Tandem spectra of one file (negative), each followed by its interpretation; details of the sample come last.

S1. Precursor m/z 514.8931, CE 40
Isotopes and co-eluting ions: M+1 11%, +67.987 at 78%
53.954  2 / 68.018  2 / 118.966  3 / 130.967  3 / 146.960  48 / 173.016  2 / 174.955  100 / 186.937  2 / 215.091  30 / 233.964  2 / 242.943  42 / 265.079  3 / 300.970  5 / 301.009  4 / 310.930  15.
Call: Reads as inorganic or metal-containing ion. (p = 0.80). tR 11.0 min.

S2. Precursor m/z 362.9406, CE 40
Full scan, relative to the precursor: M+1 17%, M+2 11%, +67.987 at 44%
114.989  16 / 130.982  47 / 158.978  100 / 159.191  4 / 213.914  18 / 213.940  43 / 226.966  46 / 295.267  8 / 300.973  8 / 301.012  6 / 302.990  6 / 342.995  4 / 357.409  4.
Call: Reads as inorganic or metal-containing ion. (p = 0.80). tR 11.0 min.

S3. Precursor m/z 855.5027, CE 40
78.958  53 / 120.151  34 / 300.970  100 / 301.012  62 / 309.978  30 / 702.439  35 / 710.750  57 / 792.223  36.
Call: Tentative composition C45H76O13P-. A better scan would help confirm this. Much of the strong signal is not assigned to this ion. The spectrum may be mixed. tR 11.0 min.

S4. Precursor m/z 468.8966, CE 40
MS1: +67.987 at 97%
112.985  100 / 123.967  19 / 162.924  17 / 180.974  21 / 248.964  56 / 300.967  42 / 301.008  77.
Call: Reads as inorganic or metal-containing ion. (p = 0.80). tR 11.0 min.

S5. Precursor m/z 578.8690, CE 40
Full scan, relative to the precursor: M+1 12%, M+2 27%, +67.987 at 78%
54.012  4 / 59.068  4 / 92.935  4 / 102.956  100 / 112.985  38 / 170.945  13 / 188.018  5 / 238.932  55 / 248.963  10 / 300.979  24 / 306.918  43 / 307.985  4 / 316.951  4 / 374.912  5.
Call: Reads as inorganic or metal-containing ion. (p = 0.80). tR 11.0 min.

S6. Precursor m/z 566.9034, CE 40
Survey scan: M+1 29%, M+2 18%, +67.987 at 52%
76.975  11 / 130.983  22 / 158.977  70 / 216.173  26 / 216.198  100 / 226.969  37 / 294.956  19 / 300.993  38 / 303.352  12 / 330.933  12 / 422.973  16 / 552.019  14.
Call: Reads as inorganic or metal-containing ion. A better scan would help confirm this. (p = 0.78). tR 11.0 min.

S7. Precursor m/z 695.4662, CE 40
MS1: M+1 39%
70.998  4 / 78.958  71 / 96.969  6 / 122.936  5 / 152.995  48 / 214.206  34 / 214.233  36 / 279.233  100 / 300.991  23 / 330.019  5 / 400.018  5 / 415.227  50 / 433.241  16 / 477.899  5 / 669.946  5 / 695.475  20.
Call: The ion is C39H68O8P-. A better scan would help confirm this. tR 11.0 min.

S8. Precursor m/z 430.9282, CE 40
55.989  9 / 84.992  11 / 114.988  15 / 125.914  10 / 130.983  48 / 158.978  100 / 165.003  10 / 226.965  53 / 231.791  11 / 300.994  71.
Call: Reads as inorganic or metal-containing ion. (p = 0.80) The spectrum may be mixed. tR 11.0 min.

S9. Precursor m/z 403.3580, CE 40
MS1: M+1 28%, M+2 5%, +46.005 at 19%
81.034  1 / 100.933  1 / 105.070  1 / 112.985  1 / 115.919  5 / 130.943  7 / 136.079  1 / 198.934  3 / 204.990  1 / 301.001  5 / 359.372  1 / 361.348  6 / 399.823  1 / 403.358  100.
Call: Not annotated. tR 11.0 min.

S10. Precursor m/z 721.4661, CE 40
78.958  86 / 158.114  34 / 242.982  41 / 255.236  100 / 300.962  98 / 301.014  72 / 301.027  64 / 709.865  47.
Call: Tentative composition C37H70O11P-. Much of the strong signal is not assigned to this ion. The spectrum may be mixed. tR 11.0 min.

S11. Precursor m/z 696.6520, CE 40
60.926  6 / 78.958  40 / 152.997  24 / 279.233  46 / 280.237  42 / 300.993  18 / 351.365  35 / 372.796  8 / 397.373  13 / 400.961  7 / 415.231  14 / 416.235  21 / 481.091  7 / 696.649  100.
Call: Tentative composition C43H86NO5-. A better scan would help confirm this. The spectrum may be mixed. tR 11.0 min.

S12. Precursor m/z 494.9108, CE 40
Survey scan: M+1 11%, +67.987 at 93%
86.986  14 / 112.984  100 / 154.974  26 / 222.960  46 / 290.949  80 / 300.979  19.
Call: Reads as inorganic or metal-containing ion. (p = 0.80). tR 11.0 min.

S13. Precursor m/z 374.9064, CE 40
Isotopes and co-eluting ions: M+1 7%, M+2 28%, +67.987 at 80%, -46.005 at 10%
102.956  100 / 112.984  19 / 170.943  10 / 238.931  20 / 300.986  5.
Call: Probably not a sample metabolite as such: salt cluster ion, C5H5O10ClNa5-. (p = 0.97). tR 11.0 min.

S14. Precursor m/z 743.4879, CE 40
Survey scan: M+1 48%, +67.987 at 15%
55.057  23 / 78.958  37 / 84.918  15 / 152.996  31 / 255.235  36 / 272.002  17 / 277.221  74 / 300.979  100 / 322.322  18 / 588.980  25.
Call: The ion is C40H72O10P-. A better scan would help confirm this. Much of the strong signal is not assigned to this ion. tR 11.0 min.

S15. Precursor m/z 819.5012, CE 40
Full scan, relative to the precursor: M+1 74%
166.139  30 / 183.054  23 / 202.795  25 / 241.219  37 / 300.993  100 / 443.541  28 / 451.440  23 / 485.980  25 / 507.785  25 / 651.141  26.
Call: Tentative composition C42H76O13P-. A better scan would help confirm this. Much of the strong signal is not assigned to this ion. tR 11.0 min.

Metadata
Species: Triticum aestivum
Mass spectrometer: Thermo Q Exactive HF-X Orbitrap
Sample metadata: material: grain; strain: Zhoumai 22; method: negative polarity, C18; extract: 80% methanol; chromatography: Reversed phase; Thermo Hypersil GOLD C18 (100 x 2.1mm, 1.9um); cultivar: ZM22
Dataset: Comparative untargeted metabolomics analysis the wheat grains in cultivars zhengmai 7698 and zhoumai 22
